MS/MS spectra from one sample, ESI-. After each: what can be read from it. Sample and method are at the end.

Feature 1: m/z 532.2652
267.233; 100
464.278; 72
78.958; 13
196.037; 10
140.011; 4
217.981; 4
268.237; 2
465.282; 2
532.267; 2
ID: Tentative composition C25H43NO9P-. Another ion of the same compound would help confirm this. It comes off at 9.2 min. Energy setting: 40.
Annotated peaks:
  78.958 O3P-
  140.011 C2H7NO4P-
  196.037 C5H11NO5P-
  267.233 C17H31O2-
  532.267 C25H43NO9P- (precursor)

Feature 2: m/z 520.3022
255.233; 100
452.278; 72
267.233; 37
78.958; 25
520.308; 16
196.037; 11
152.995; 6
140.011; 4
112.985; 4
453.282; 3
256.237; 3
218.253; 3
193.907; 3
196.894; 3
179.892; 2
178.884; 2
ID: C25H47NO8P-; most likely C25H48NO8P as [M-H]-. No structure assigned. This scan alone may not settle the call. The spectrum may be mixed. It comes off at 9.3 min. Energy setting: 40.
Ranked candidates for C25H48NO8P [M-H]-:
  CCCCCCCC=CCCCCCCCC(=O)OCC(O)COP(=O)(O)OCCNC(=O)CC 0.16
  other 0.84
Annotated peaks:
  78.958 O3P-
  140.011 C2H7NO4P-
  152.995 C3H6O5P-
  196.037 C5H11NO5P-
  255.233 C16H31O2-
  267.233 C17H31O2-
  452.278 C21H43NO7P- (C4H4O lost)
  520.308 C25H47NO8P- (precursor)

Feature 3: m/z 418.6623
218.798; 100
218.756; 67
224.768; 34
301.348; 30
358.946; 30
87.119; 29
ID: Reads as inorganic or metal-containing ion. It comes off at 9.3 min. Energy setting: 40.

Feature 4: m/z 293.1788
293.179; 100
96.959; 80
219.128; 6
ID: [M-H]- of C14H30O4S; a weak lead is Myristyl sulfate, CCCCCCCCCCCCCCOS(=O)(=O)O or something close to it. It comes off at 9.3 min. Energy setting: 40.
Ranked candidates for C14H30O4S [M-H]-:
  Myristyl sulfate, CCCCCCCCCCCCCCOS(=O)(=O)O 0.57
  sodium-tetradecyl-sulfate, CCCCC(CC)CCC(CC(C)C)OS(=O)(=O)O 0.23
  other 0.20
Annotated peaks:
  96.959 HO4S-
  293.179 C14H29O4S- (precursor)

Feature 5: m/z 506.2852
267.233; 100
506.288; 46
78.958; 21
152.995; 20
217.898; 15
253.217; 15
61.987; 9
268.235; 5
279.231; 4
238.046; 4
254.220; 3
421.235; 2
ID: C24H45NO8P-; most likely C24H46NO8P as [M-H]-. No structure assigned. The spectrum may be mixed. It comes off at 9.2 min. Energy setting: 40.
Ranked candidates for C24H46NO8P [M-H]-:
  CCCCCCCC=CCCCCCCCC(=O)OCC(O)COP(=O)(O)OCCNC(C)=O 0.30
  CCCCCCCC=CCCCCCCCC(=O)NCCOP(=O)(O)OCC(O)COC(C)=O 0.03
  other 0.67
Annotated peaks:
  78.958 O3P-
  152.995 C3H6O5P-
  253.217 C16H29O2-
  267.233 C17H31O2-
  279.231 C18H31O2-
  506.288 C24H45NO8P- (precursor)

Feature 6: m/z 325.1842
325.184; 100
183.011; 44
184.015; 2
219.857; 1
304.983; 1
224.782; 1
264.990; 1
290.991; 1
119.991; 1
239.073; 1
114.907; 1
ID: C18H29O3S-; most likely C18H30O3S as [M-H]-. No structure assigned. This scan alone may not settle the call. It comes off at 9.2 min. Energy setting: 40.
Ranked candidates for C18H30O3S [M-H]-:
  4-dodecan-2-ylbenzenesulfonic acid, CCCCCCCCCCC(C)c1ccc(S(=O)(=O)O)cc1 0.22
  4-dodecan-3-ylbenzenesulfonic acid, CCCCCCCCCC(CC)c1ccc(S(=O)(=O)O)cc1 0.21
  Dodecylbenzenesulfonic acid, CCCCCCCCCCCCc1ccc(S(=O)(=O)O)cc1 0.04
  other 0.53
Annotated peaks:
  183.011 C8H7O3S-
  325.184 C18H29O3S- (precursor)

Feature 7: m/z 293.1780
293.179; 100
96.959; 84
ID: [M-H]- of C14H30O4S; a weak lead is Myristyl sulfate, CCCCCCCCCCCCCCOS(=O)(=O)O or something close to it. It comes off at 9.2 min. Energy setting: 40.
Ranked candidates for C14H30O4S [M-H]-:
  sodium-tetradecyl-sulfate, CCCCC(CC)CCC(CC(C)C)OS(=O)(=O)O 0.30
  Myristyl sulfate, CCCCCCCCCCCCCCOS(=O)(=O)O 0.19
  7-methyltridecyl hydrogen sulfate, CCCCCCC(C)CCCCCCOS(=O)(=O)O 0.11
  12-methyltridecyl hydrogen sulfate, CC(C)CCCCCCCCCCCOS(=O)(=O)O 0.04
  tetradecan-3-yl hydrogen sulfate, CCCCCCCCCCCC(CC)OS(=O)(=O)O 0.04
  other 0.32
Annotated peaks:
  96.959 HO4S-
  293.179 C14H29O4S- (precursor)

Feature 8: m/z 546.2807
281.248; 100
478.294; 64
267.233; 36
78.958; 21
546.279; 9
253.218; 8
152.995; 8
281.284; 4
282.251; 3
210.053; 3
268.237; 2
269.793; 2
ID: Formula candidates: C26H45NO9P- 0.62. If right, neutral C26H46NO9P, [M-H]-. Under C26H45NO9P-: main product ions: 281.248 C18H33O2-, 267.233 C17H31O2-, 253.218 C16H29O2-, 152.995 C3H6O5P-, 78.958 O3P-. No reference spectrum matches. It comes off at 9.3 min. Energy setting: 40.

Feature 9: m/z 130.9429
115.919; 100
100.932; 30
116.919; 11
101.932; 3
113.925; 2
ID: Reads as inorganic or metal-containing ion. It comes off at 9.3 min. Energy setting: 40.

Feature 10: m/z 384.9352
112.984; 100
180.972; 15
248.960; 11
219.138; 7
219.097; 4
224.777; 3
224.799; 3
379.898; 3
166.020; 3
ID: Probably not a sample metabolite as such: salt cluster ion, C6O6F9Na2-. It comes off at 9.3 min. Energy setting: 40.

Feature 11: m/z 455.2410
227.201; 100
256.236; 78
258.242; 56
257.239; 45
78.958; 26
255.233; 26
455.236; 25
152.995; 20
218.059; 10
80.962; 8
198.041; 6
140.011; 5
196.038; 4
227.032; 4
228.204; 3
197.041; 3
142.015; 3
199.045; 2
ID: Tentative composition C20H40O9P-. This scan alone may not settle the call. The spectrum may be mixed. It comes off at 9.3 min. Energy setting: 40.
Annotated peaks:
  78.958 O3P-
  152.995 C3H6O5P-
  227.201 C14H27O2-
  255.233 C16H31O2-
  455.236 C20H40O9P- (precursor)

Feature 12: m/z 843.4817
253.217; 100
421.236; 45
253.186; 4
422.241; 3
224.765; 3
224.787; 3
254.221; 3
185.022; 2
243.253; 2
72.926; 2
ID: Tentative composition C40H77O14P2-. Another ion of the same compound would help confirm this. It comes off at 9.2 min. Energy setting: 40.
Annotated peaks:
  253.217 C16H29O2-

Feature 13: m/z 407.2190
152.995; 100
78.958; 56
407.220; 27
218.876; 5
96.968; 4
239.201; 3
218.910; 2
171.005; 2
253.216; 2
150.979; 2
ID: A weak lead: LPA 16:1, C19H37O7P, [M-H]-. It comes off at 9.3 min. Energy setting: 40.
Annotated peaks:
  78.958 O3P-
  152.995 C3H6O5P-
  407.220 C19H36O7P- (precursor)

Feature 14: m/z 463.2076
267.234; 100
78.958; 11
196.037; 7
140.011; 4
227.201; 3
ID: Tentative composition C19H37NaO9P-. Another ion of the same compound would help confirm this. It comes off at 9.2 min. Energy setting: 40.

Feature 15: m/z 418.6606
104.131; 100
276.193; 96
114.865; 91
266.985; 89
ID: Reads as inorganic or metal-containing ion. This scan alone may not settle the call. It comes off at 9.2 min. Energy setting: 40.

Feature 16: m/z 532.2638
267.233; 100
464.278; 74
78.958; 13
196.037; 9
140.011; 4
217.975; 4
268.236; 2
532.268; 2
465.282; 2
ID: Formula candidates: C25H43NO9P- 0.36. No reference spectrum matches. It comes off at 9.3 min. Energy setting: 40.

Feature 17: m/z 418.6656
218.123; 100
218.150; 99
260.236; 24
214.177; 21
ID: Reads as inorganic or metal-containing ion. This scan alone may not settle the call. It comes off at 9.2 min. Energy setting: 40.

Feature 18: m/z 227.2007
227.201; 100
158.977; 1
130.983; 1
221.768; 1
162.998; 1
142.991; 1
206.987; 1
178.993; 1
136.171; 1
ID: Tentative composition C14H27O2-. May be an in-source fragment. It comes off at 9.3 min. Energy setting: 40.

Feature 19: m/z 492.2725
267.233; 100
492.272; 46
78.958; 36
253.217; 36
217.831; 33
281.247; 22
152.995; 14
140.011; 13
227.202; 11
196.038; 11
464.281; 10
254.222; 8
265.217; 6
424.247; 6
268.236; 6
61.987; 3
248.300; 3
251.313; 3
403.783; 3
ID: [M-H]- of C23H44NO8P; a weak lead is CCCCCCC=CCCCCCCCC(=O)OCC(O)COP(=O)(O)OCCNC(C)=O or something close to it. Likely class: Glycerophospholipids. It comes off at 9.4 min. Energy setting: 40.
Annotated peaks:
  78.958 O3P-
  140.011 C2H7NO4P-
  152.995 C3H6O5P-
  196.038 C5H11NO5P-
  227.202 C14H27O2-
  253.217 C16H29O2-
  265.217 C17H29O2-
  267.233 C17H31O2-
  281.247 C18H33O2-
  424.247 C19H39NO7P- (C4H4O lost)
  492.272 C23H43NO8P- (precursor)

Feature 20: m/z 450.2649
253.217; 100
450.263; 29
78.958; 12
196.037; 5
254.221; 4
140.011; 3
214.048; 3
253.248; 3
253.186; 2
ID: A weak lead: LPE 16:1, C21H42NO7P, [M-H]-. It comes off at 9.2 min. Energy setting: 40.
Annotated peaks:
  78.958 O3P-
  196.037 C5H11NO5P-
  253.217 C16H29O2-
  450.263 C21H41NO7P- (precursor)

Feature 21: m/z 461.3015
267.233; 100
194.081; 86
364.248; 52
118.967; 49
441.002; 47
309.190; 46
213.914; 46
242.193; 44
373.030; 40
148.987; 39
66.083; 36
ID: [M+HCOO]- of C25H40N2O3; best candidate, uncertain: Pactimibe, CCCCCCCCN1CCc2c(C)c(CC(=O)O)c(C)c(NC(=O)C(C)(C)C)c21. Some main peaks are unassigned, so the spectrum may be mixed. It comes off at 9.2 min. Energy setting: 40.

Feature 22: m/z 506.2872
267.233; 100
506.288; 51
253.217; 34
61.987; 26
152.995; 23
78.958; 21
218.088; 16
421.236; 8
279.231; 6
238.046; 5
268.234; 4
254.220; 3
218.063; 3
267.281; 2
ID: Tentative composition C24H45NO8P-. It comes off at 9.2 min. Energy setting: 40.
Annotated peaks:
  78.958 O3P-
  152.995 C3H6O5P-
  238.046 C7H13NO6P-
  253.217 C16H29O2-
  267.233 C17H31O2-
  279.231 C18H31O2-
  421.236 C20H38O7P- (C4H7NO lost)
  506.288 C24H45NO8P- (precursor)

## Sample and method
Species: Edwardsiella tarda
Mass spectrometer: Agilent 6470A
Preparation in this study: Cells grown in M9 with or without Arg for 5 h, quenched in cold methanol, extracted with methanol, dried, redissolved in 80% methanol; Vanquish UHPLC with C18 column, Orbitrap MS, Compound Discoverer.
Time: 5 h
Material: Bacterial cells
Strain: ATCC 15947
Treatment: control (no arginine)
Medium: M9 minimal medium
Project: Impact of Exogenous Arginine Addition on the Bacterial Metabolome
